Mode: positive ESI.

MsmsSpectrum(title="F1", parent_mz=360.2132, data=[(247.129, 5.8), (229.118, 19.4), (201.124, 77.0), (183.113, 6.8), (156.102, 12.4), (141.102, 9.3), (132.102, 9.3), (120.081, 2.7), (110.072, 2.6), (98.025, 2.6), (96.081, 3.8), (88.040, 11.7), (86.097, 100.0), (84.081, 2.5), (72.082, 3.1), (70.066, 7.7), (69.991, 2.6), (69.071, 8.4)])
Tentatively Leu-Asp-Ile, CCC(C)C(NC(=O)C(CC(=O)O)NC(=O)C(N)CC(C)C)C(=O)O or a related isomer (C16H29N3O6, [M+H]+). Confidence 0.51. CE 27.5.
Ranked candidates for C16H29N3O6 [M+H]+: Ile-Asp-Ile, CCC(C)C(N)C(=O)NC(CC(=O)O)C(=O)NC(C(=O)O)C(C)CC, p=13%; Leu-Asp-Ile, CCC(C)C(NC(=O)C(CC(=O)O)NC(=O)C(N)CC(C)C)C(=O)O, p=8%; Ile-Asp-Leu, CCC(C)C(N)C(=O)NC(CC(=O)O)C(=O)NC(CC(C)C)C(=O)O, p=6%; Leu-Asp-Leu, CC(C)CC(N)C(=O)NC(CC(=O)O)C(=O)NC(CC(C)C)C(=O)O, p=6%; something else, p=67%
Peaks: 247.129 = C10H19N2O5+; 229.118 = C10H17N2O4+; 201.124 = C9H17N2O3+; 183.113 = C9H15N2O2+; 156.102 = C8H14NO2+; 141.102 = C7H13N2O+; 132.102 = C6H14NO2+; 88.040 = C3H6NO2+; 86.097 = C5H12N+; 70.066 = C4H8N+; 69.071 = C5H9+

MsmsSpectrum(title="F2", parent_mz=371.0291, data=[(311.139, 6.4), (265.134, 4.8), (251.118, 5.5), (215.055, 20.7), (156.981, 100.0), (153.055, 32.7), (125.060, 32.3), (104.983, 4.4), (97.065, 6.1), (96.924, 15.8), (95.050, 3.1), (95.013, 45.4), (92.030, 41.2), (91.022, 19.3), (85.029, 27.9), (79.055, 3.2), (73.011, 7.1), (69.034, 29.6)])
Small ions: 153.055 C8H9O3+, 125.060 C7H9O2+, 97.065 C6H9O+, 95.013 C5H3O2+. CE 27.5.

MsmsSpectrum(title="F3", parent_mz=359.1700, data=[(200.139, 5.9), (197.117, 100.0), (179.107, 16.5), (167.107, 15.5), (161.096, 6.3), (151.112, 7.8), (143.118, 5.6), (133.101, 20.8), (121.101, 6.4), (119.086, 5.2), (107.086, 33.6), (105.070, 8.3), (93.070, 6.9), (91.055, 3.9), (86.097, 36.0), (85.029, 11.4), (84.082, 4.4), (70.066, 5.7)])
Neutral losses: C6H10O5 to 197.117, C6H12O6 to 179.107. Small ions: 167.107 C10H15O2+, 151.112 C10H15O+, 143.118 C7H15N2O+, 133.101 C10H13+, 121.101 C9H13+, 119.086 C9H11+, 107.086 C8H11+, 105.070 C8H9+, 93.070 C7H9+. CE 27.5.

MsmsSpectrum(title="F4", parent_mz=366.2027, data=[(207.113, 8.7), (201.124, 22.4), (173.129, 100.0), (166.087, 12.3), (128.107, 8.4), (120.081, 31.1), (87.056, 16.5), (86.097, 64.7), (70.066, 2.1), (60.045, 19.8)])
Tentatively Ser-Leu-Phe, CC(C)CC(NC(=O)C(N)CO)C(=O)NC(Cc1ccccc1)C(=O)O or a related isomer (C18H27N3O5, [M+H]+). Class: Polypeptides. Confidence 0.53. CE 27.5.
Ranked candidates for C18H27N3O5 [M+H]+: Ser-Leu-Phe, CC(C)CC(NC(=O)C(N)CO)C(=O)NC(Cc1ccccc1)C(=O)O, p=26%; Ser-Ile-Phe, CCC(C)C(NC(=O)C(N)CO)C(=O)NC(Cc1ccccc1)C(=O)O, p=7%; something else, p=67%
Peaks: 207.113 = C11H15N2O2+; 201.124 = C9H17N2O3+; 173.129 = C8H17N2O2+; 166.087 = C9H12NO2+; 128.107 = C7H14NO+; 120.081 = C8H10N+; 87.056 = C3H7N2O+; 86.097 = C5H12N+; 60.045 = C2H6NO+

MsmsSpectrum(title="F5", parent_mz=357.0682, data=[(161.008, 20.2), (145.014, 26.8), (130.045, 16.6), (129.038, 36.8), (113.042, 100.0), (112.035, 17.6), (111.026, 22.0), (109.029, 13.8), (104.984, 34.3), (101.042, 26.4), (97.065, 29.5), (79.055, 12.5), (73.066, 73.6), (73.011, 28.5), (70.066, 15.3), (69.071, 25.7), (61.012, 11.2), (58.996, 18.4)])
Small ions: 97.065 C6H9O+. CE 27.5.

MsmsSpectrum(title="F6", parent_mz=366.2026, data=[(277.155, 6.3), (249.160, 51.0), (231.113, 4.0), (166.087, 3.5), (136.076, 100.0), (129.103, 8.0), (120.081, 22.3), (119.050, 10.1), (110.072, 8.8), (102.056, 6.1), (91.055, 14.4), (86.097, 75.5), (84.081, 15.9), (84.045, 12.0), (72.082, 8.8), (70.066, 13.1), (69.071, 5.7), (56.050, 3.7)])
Tentatively Tyr-Ile-Ala, CCC(C)C(NC(=O)C(N)Cc1ccc(O)cc1)C(=O)NC(C)C(=O)O or a related isomer (C18H27N3O5, [M+H]+). Confidence 0.51. CE 27.5.
Peaks: 277.155 = C15H21N2O3+; 249.160 = C14H21N2O2+; 231.113 = C13H15N2O2+; 136.076 = C8H10NO+; 129.103 = C6H13N2O+; 120.081 = C8H10N+; 119.050 = C8H7O+; 110.072 = C5H8N3+; 102.056 = C4H8NO2+; 91.055 = C7H7+; 86.097 = C5H12N+; 84.081 = C5H10N+; 84.045 = C4H6NO+; 72.082 = C4H10N+; 70.066 = C4H8N+; 69.071 = C5H9+

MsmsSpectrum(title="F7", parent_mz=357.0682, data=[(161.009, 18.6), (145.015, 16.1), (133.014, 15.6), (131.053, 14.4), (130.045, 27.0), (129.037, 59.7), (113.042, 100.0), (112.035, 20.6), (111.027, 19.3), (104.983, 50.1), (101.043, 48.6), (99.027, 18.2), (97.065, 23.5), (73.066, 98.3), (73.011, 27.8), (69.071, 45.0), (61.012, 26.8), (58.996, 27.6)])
Small ions: 97.065 C6H9O+. CE 27.5.

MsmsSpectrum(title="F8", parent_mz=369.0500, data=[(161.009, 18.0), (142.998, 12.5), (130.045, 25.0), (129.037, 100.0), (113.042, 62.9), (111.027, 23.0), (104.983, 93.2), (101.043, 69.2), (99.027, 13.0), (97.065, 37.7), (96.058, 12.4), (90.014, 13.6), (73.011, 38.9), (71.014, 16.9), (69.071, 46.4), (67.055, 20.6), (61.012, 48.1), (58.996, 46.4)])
Small ions: 97.065 C6H9O+. Formula candidates: C16H18ClN2O2S2+, score 0.15. CE 27.5.

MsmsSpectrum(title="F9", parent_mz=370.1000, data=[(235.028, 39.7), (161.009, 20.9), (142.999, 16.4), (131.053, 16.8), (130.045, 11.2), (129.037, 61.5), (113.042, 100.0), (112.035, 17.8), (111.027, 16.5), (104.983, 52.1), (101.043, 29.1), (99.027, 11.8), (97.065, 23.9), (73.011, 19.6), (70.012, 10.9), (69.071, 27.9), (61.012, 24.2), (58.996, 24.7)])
Small ions: 97.065 C6H9O+. CE 27.5.

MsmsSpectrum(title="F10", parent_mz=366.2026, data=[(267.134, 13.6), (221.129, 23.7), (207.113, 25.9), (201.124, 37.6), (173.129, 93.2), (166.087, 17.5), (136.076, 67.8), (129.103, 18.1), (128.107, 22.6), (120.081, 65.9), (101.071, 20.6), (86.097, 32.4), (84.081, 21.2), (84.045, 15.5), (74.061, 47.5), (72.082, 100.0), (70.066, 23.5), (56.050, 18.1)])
Tentatively Thr-Val-Phe, CC(C)C(NC(=O)C(N)C(C)O)C(=O)NC(Cc1ccccc1)C(=O)O or a related isomer (C18H27N3O5, [M+H]+). Class: Polypeptides. Confidence 0.58. CE 27.5.
Ranked candidates for C18H27N3O5 [M+H]+: Thr-Val-Phe, CC(C)C(NC(=O)C(N)C(C)O)C(=O)NC(Cc1ccccc1)C(=O)O, p=58%; Val-Thr-Phe, CC(C)C(N)C(=O)NC(C(=O)NC(Cc1ccccc1)C(=O)O)C(C)O, p=3%; something else, p=39%
Peaks: 267.134 = C13H19N2O4+; 221.129 = C12H17N2O2+; 207.113 = C11H15N2O2+; 201.124 = C9H17N2O3+; 173.129 = C8H17N2O2+; 166.087 = C9H12NO2+; 136.076 = C8H10NO+; 129.103 = C6H13N2O+; 128.107 = C7H14NO+; 120.081 = C8H10N+; 101.071 = C4H9N2O+; 86.097 = C5H12N+; 84.081 = C5H10N+; 84.045 = C4H6NO+; 74.061 = C3H8NO+; 72.082 = C4H10N+; 70.066 = C4H8N+; 56.050 = C3H6N+

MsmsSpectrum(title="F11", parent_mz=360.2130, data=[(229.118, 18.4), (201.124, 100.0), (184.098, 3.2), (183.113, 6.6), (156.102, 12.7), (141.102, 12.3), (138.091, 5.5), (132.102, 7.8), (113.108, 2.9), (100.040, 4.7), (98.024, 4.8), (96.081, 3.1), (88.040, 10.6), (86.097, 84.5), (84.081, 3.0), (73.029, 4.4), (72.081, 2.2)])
Tentatively Asp-Leu-Ile, CCC(C)C(NC(=O)C(CC(C)C)NC(=O)C(N)CC(=O)O)C(=O)O or a related isomer (C16H29N3O6, [M+H]+). Class: Polypeptides. Confidence 0.51. CE 27.5.
Peaks: 229.118 = C10H17N2O4+; 201.124 = C9H17N2O3+; 183.113 = C9H15N2O2+; 156.102 = C8H14NO2+; 141.102 = C7H13N2O+; 138.091 = C8H12NO+; 132.102 = C6H14NO2+; 100.040 = C4H6NO2+; 98.024 = C4H4NO2+; 88.040 = C3H6NO2+; 86.097 = C5H12N+; 73.029 = C3H5O2+

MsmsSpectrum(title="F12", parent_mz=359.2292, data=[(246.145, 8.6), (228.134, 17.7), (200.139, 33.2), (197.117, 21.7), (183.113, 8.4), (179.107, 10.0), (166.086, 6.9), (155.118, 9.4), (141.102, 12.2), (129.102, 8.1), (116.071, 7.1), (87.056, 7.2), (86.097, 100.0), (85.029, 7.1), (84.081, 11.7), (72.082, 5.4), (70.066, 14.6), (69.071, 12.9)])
Tentatively Leu-Asn-Ile, CCC(C)C(NC(=O)C(CC(N)=O)NC(=O)C(N)CC(C)C)C(=O)O or a related isomer (C16H30N4O5, [M+H]+). Confidence 0.51. CE 27.5.
Ranked candidates for C16H30N4O5 [M+H]+: Leu-Asn-Ile, CCC(C)C(NC(=O)C(CC(N)=O)NC(=O)C(N)CC(C)C)C(=O)O, p=17%; Ile-Asn-Ile, CCC(C)C(N)C(=O)NC(CC(N)=O)C(=O)NC(C(=O)O)C(C)CC, p=12%; Ile-Asn-Leu, CCC(C)C(N)C(=O)NC(CC(N)=O)C(=O)NC(CC(C)C)C(=O)O, p=7%; Leu-Asn-Leu, CC(C)CC(N)C(=O)NC(CC(N)=O)C(=O)NC(CC(C)C)C(=O)O, p=6%; something else, p=58%
Peaks: 246.145 = C10H20N3O4+; 228.134 = C10H18N3O3+; 200.139 = C9H18N3O2+; 197.117 = C11H17O3+; 183.113 = C9H15N2O2+; 179.107 = C11H15O2+; 166.086 = C9H12NO2+; 155.118 = C8H15N2O+; 141.102 = C7H13N2O+; 129.102 = C6H13N2O+; 116.071 = C5H10NO2+; 87.056 = C3H7N2O+; 86.097 = C5H12N+; 85.029 = C4H5O2+; 84.081 = C5H10N+; 72.082 = C4H10N+; 70.066 = C4H8N+; 69.071 = C5H9+

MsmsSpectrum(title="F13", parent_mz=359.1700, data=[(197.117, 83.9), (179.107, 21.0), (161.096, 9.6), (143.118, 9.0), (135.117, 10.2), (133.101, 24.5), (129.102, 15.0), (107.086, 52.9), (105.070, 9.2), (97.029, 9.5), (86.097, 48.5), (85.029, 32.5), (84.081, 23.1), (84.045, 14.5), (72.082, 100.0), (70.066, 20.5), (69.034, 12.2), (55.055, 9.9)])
Neutral losses: C6H10O5 to 197.117, C6H12O6 to 179.107. Small ions: 143.118 C7H15N2O+, 135.117 C10H15+, 133.101 C10H13+, 129.102 C6H13N2O+, 107.086 C8H11+, 105.070 C8H9+, 97.029 C5H5O2+. CE 27.5.

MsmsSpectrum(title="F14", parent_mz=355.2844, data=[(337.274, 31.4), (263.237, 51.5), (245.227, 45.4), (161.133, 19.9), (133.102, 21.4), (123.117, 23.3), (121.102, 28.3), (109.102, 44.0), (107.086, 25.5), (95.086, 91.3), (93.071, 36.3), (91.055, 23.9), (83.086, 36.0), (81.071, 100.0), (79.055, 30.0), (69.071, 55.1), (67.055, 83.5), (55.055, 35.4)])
Ion C21H39O4+, likely [M+H]+ of C21H38O4; structure open. Confidence 0.97. CE 27.5.
Peaks: 337.274 = C21H37O3+; 263.237 = C18H31O+; 245.227 = C18H29+; 161.133 = C12H17+; 133.102 = C10H13+; 123.117 = C9H15+; 121.102 = C9H13+; 109.102 = C8H13+; 107.086 = C8H11+; 95.086 = C7H11+; 93.071 = C7H9+; 91.055 = C7H7+; 83.086 = C6H11+; 81.071 = C6H9+; 79.055 = C6H7+; 69.071 = C5H9+; 67.055 = C5H7+; 55.055 = C4H7+

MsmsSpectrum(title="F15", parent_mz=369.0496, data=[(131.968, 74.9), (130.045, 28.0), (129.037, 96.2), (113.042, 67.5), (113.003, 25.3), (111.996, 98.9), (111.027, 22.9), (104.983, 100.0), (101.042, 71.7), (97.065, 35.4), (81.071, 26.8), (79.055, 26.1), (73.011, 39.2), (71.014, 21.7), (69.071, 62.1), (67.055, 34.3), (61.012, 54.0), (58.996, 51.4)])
Small ions: 97.065 C6H9O+. CE 27.5.

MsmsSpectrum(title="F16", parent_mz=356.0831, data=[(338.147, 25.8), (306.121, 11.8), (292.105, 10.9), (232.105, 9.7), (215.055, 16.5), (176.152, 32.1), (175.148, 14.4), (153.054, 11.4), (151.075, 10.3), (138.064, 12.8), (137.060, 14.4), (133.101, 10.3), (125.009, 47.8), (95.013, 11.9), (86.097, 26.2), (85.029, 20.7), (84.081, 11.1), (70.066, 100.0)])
Small ions: 133.101 C10H13+, 95.013 C5H3O2+, 86.097 C5H12N+. Often a marker: 86.097 (leucine or isoleucine immonium); isomers are possible. CE 27.5.

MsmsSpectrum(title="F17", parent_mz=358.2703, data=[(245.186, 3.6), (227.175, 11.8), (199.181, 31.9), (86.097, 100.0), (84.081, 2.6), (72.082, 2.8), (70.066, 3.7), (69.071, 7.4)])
Ion C18H36N3O4+, likely [M+H]+ of C18H35N3O4; structure open. Confidence 0.98. CE 27.5.
Ranked candidates for C18H35N3O4 [M+H]+: Leu-leu-leu, CC(C)CC(N)C(=O)NC(CC(C)C)C(=O)NC(CC(C)C)C(=O)O, p=15%; Ile-Ile-Ile, CCC(C)C(N)C(=O)NC(C(=O)NC(C(=O)O)C(C)CC)C(C)CC, p=4%; something else, p=81%
Peaks: 227.175 = C12H23N2O2+; 199.181 = C11H23N2O+; 86.097 = C5H12N+; 69.071 = C5H9+

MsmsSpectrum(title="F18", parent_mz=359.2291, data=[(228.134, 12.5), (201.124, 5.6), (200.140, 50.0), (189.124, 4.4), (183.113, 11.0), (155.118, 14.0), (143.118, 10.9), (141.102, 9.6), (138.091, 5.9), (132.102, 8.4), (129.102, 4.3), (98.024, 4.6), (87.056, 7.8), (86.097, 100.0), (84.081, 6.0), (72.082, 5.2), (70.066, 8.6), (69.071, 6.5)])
Tentatively Asn-Leu-Ile, CCC(C)C(NC(=O)C(CC(C)C)NC(=O)C(N)CC(N)=O)C(=O)O or a related isomer (C16H30N4O5, [M+H]+). Class: Polypeptides. Confidence 0.52. CE 27.5.
Ranked candidates for C16H30N4O5 [M+H]+: Asn-Ile-Ile, CCC(C)C(NC(=O)C(NC(=O)C(N)CC(N)=O)C(C)CC)C(=O)O, p=10%; Asn-Ile-Leu, CCC(C)C(NC(=O)C(N)CC(N)=O)C(=O)NC(CC(C)C)C(=O)O, p=4%; Asn-Leu-Ile, CCC(C)C(NC(=O)C(CC(C)C)NC(=O)C(N)CC(N)=O)C(=O)O, p=4%; something else, p=82%
Peaks: 228.134 = C10H18N3O3+; 201.124 = C9H17N2O3+; 200.140 = C9H18N3O2+; 189.124 = C8H17N2O3+; 183.113 = C9H15N2O2+; 155.118 = C8H15N2O+; 143.118 = C7H15N2O+; 141.102 = C7H13N2O+; 138.091 = C8H12NO+; 132.102 = C6H14NO2+; 129.102 = C6H13N2O+; 98.024 = C4H4NO2+; 87.056 = C3H7N2O+; 86.097 = C5H12N+; 84.081 = C5H10N+; 72.082 = C4H10N+; 70.066 = C4H8N+; 69.071 = C5H9+

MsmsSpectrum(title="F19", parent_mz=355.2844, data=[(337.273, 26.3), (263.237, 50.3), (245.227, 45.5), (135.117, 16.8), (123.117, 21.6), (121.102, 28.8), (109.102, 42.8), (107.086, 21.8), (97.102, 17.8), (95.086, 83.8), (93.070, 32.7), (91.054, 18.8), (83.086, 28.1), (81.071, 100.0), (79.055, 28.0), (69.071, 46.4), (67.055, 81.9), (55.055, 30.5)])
Ion C21H39O4+, likely [M+H]+ of C21H38O4; structure open. Confidence 0.97. CE 27.5.
Peaks: 337.273 = C21H37O3+; 263.237 = C18H31O+; 245.227 = C18H29+; 135.117 = C10H15+; 123.117 = C9H15+; 121.102 = C9H13+; 109.102 = C8H13+; 107.086 = C8H11+; 97.102 = C7H13+; 95.086 = C7H11+; 93.070 = C7H9+; 91.054 = C7H7+; 83.086 = C6H11+; 81.071 = C6H9+; 79.055 = C6H7+; 69.071 = C5H9+; 67.055 = C5H7+; 55.055 = C4H7+

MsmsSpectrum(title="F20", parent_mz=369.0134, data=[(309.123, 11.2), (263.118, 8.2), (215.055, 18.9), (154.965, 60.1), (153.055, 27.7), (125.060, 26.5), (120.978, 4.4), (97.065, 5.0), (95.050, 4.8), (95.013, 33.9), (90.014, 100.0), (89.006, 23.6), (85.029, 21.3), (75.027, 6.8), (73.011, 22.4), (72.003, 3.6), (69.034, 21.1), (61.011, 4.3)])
Small ions: 153.055 C8H9O3+, 125.060 C7H9O2+, 95.013 C5H3O2+. CE 27.5.

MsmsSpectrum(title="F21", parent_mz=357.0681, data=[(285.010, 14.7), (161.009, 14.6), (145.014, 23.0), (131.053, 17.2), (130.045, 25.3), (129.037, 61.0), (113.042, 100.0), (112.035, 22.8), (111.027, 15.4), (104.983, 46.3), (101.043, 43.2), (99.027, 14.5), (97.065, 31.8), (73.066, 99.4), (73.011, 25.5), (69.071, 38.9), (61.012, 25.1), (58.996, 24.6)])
Small ions: 97.065 C6H9O+. CE 27.5.

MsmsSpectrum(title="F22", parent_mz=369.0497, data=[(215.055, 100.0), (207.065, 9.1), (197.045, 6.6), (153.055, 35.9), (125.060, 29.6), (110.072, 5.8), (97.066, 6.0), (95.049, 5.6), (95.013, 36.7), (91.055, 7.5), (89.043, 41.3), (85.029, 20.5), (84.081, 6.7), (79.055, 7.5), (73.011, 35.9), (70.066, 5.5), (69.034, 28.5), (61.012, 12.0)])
Small ions: 153.055 C8H9O3+, 125.060 C7H9O2+, 110.072 C5H8N3+, 95.049 C6H7O+, 95.013 C5H3O2+, 91.055 C7H7+, 84.081 C5H10N+, 79.055 C6H7+. CE 27.5.

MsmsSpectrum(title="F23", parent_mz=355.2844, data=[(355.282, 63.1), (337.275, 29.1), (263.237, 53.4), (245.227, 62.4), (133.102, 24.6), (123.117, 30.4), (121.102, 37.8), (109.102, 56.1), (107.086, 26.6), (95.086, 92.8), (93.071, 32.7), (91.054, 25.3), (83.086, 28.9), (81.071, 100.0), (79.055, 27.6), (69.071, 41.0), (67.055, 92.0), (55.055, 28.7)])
Neutral losses: H2O to 337.275. Small ions: 133.102 C10H13+, 123.117 C9H15+, 121.102 C9H13+, 109.102 C8H13+, 107.086 C8H11+, 95.086 C7H11+, 91.054 C7H7+. Often a marker: 91.054 (benzyl or tropylium); isomers are possible. CE 27.5.

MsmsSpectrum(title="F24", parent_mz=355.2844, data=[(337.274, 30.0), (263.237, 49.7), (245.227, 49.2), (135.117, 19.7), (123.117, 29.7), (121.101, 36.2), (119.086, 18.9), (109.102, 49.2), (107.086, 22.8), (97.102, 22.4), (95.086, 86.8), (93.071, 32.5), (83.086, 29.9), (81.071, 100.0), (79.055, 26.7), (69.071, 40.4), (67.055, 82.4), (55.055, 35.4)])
Ion C21H39O4+, likely [M+H]+ of C21H38O4; structure open. Confidence 0.97. CE 27.5.
Peaks: 337.274 = C21H37O3+; 263.237 = C18H31O+; 245.227 = C18H29+; 135.117 = C10H15+; 123.117 = C9H15+; 121.101 = C9H13+; 119.086 = C9H11+; 109.102 = C8H13+; 107.086 = C8H11+; 97.102 = C7H13+; 95.086 = C7H11+; 93.071 = C7H9+; 83.086 = C6H11+; 81.071 = C6H9+; 79.055 = C6H7+; 69.071 = C5H9+; 67.055 = C5H7+; 55.055 = C4H7+

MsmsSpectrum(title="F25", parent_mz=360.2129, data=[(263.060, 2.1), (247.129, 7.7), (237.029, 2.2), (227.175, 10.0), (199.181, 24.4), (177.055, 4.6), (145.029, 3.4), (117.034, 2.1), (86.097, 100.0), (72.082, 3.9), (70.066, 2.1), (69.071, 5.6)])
Ion C16H30N3O6+, likely [M+H]+ of C16H29N3O6; structure open. Confidence 0.99. CE 27.5.
Ranked candidates for C16H29N3O6 [M+H]+: Ile-Ile-Asp, CCC(C)C(N)C(=O)NC(C(=O)NC(CC(=O)O)C(=O)O)C(C)CC, p=11%; Ile-Leu-Asp, CCC(C)C(N)C(=O)NC(CC(C)C)C(=O)NC(CC(=O)O)C(=O)O, p=9%; Leu-Ile-Asp, CCC(C)C(NC(=O)C(N)CC(C)C)C(=O)NC(CC(=O)O)C(=O)O, p=8%; Leu-Leu-Asp, CC(C)CC(N)C(=O)NC(CC(C)C)C(=O)NC(CC(=O)O)C(=O)O, p=6%; something else, p=66%
Peaks: 247.129 = C10H19N2O5+; 227.175 = C12H23N2O2+; 199.181 = C11H23N2O+; 177.055 = C10H9O3+; 86.097 = C5H12N+; 69.071 = C5H9+

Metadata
Species named by the depositors: Allium macrostemon
Mass spectrometer: Q Exactive
Data set: Reference metabolome of Allium macrostemon, several tissues, redundant spectra removed
